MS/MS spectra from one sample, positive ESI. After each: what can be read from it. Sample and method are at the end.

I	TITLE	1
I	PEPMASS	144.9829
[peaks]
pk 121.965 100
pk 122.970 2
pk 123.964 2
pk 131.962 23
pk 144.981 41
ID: Reads as inorganic or metal-containing ion. It comes off at 10.0 min.

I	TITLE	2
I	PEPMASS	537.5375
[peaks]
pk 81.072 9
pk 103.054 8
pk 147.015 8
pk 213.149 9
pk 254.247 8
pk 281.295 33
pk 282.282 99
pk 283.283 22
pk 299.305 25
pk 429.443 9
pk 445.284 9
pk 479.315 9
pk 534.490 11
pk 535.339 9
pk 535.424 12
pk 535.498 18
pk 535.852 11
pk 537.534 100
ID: Best ion formula, uncertain: C34H69N2O2+. A better scan would help confirm this. It comes off at 10.5 min.

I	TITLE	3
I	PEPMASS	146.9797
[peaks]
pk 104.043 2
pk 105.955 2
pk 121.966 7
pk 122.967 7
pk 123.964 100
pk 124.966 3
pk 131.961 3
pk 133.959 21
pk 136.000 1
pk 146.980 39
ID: Reads as inorganic or metal-containing ion. It comes off at 10.5 min.

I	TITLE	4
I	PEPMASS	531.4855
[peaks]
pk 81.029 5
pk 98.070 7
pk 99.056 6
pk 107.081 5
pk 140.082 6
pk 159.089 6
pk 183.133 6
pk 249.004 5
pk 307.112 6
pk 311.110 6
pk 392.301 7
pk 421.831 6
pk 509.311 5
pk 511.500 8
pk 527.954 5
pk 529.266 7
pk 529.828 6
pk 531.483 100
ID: Best ion formula, uncertain: C32H64N2NaO2+. This ion alone may not settle the call. It comes off at 9.8 min.

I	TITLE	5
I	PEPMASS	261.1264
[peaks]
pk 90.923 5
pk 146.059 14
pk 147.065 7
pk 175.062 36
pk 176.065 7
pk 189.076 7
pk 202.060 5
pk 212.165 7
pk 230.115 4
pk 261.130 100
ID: Best ion formula, uncertain: C19H17O+. A better scan would help confirm this. It comes off at 9.8 min.

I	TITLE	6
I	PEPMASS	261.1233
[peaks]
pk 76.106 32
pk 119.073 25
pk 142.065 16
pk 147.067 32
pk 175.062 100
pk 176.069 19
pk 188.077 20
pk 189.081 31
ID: C14H17N2O3+; most likely C14H16N2O3 as [M+H]+. No structure assigned. It comes off at 10.3 min.
Peaks:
- m/z 119.073 C8H9N+•
- m/z 142.065 C10H8N+
- m/z 147.067 C9H9NO+•
- m/z 175.062 C10H9NO2+•

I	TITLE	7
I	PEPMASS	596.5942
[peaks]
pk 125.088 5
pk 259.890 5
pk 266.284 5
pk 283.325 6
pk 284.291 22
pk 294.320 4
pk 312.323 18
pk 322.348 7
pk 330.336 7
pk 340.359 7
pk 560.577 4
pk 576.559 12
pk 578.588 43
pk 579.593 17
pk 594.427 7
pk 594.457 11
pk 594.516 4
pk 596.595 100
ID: Best ion formula, uncertain: C38H78NO3+. Likely class: Sphingolipids. It comes off at 10.2 min.
Peaks:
- m/z 266.284 C18H36N+
- m/z 322.348 C22H44N+
- m/z 330.336 C20H44NO2+
- m/z 340.359 C22H46NO+
- m/z 560.577 C38H74NO+ (2 H2O lost)
- m/z 578.588 C38H76NO2+ (H2O lost)
- m/z 596.595 precursor
Chance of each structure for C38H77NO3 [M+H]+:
- N-[(4S,5R)-1,5-dihydroxyicosan-4-yl]octadecanamide, CCCCCCCCCCCCCCCCCC(=O)NC(CCCO)C(O)CCCCCCCCCCCCCCC, p=0.09
- none of these, p=0.91

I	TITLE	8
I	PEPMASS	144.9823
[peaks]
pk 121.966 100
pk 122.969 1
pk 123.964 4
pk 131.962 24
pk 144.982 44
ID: Reads as inorganic or metal-containing ion. It comes off at 10.4 min.

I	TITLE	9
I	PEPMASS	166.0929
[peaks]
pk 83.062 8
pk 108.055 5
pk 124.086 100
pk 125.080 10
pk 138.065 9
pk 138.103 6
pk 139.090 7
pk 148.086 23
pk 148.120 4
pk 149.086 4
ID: Formula: undetermined. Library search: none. It comes off at 9.9 min.

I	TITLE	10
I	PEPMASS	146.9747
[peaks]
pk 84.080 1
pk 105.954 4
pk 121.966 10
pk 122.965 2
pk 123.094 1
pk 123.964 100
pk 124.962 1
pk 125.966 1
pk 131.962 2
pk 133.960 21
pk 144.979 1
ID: Reads as inorganic or metal-containing ion. It comes off at 10.4 min.

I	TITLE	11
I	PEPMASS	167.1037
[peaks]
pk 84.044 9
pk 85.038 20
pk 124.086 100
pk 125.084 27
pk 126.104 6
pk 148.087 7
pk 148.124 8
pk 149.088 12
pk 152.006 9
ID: Best ion formula, uncertain: C6H11N6+. A better scan would help confirm this. It comes off at 10.3 min.

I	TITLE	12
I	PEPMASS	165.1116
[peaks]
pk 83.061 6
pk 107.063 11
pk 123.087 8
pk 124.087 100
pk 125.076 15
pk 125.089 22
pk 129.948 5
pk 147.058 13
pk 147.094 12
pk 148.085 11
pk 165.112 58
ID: Best ion formula, uncertain: C6H14N4Na+. This spectrum alone may not be enough to confirm it. It comes off at 9.7 min.
Peaks:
- m/z 83.061 C4H7N2+ (C2H7N2Na lost)
- m/z 124.087 C6H10N3+ (H4NNa lost)
- m/z 148.085 C6H11N3Na+ (NH3 lost)
- m/z 165.112 precursor

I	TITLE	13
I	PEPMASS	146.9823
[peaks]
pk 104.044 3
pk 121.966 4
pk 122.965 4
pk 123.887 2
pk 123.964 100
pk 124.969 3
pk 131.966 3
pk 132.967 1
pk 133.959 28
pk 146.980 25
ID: Reads as inorganic or metal-containing ion. It comes off at 10.1 min.

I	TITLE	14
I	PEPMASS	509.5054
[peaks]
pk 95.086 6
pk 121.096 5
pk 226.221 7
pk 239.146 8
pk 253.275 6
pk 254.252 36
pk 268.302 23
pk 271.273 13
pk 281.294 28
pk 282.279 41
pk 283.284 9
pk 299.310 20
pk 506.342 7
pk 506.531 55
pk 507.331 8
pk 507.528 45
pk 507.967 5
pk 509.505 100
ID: Best ion formula, uncertain: C32H65N2O2+. A better scan would help confirm this. It comes off at 9.8 min.

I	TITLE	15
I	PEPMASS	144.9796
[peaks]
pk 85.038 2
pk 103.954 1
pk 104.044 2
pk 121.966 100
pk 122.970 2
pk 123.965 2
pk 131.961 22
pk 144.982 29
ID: Reads as inorganic or metal-containing ion. It comes off at 10.4 min.

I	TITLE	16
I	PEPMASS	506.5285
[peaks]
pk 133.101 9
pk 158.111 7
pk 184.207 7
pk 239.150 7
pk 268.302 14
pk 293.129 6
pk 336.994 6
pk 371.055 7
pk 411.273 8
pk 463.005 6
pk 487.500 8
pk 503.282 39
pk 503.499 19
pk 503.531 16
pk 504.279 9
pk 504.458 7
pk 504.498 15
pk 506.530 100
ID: Best ion formula, uncertain: C34H68NO+. A better scan would help confirm this. It comes off at 9.6 min.

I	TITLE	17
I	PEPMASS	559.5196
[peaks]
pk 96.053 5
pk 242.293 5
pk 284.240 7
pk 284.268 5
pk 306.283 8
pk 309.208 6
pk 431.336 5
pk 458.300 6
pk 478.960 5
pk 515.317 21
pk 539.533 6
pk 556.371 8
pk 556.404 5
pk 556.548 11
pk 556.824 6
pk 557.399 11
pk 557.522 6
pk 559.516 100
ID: Best ion formula, uncertain: C34H68N2NaO2+. This ion alone may not settle the call. It comes off at 10.5 min.

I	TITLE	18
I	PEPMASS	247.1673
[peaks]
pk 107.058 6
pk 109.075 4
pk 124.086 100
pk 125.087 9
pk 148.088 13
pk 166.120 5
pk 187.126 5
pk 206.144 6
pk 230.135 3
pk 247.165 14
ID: Best ion formula, uncertain: C12H19N6+. A better scan would help confirm this. It comes off at 9.6 min.
Peaks:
- m/z 124.086 C6H10N3+
- m/z 247.165 precursor

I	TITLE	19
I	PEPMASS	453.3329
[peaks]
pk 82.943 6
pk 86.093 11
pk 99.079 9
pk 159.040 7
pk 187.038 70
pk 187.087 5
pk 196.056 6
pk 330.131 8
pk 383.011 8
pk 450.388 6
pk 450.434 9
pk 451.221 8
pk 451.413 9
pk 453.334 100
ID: Best ion formula, uncertain: C30H45O3+. A better scan would help confirm this. It comes off at 10.4 min.
Peaks:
- m/z 187.038 C11H7O3+
- m/z 453.334 precursor

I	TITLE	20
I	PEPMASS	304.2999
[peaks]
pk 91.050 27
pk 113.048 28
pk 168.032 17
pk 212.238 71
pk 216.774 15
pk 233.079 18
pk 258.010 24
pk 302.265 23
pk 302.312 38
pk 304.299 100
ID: Tentatively Benzododecinium, CCCCCCCCCCCC[N+](C)(C)Cc1ccccc1 or a related isomer (C21H38N, [M]+). It comes off at 10.0 min.

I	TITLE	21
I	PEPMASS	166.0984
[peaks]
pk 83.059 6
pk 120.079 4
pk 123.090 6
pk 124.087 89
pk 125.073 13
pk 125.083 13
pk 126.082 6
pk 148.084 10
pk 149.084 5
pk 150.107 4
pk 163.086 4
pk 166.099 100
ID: Neutral losses: C2H2O to 124.087. Tentative formulas, best first: C8H12N3O+ (37% of fragment height). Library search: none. It comes off at 10.1 min.

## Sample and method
Organism: Homo sapiens
MS platform: maXis
Study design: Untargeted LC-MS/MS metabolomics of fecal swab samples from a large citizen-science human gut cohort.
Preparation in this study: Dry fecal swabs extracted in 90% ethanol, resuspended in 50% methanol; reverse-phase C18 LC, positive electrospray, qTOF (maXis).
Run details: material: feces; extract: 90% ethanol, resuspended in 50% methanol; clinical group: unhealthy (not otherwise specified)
Study: AmericanGut3K dataset
Tags: Fecal
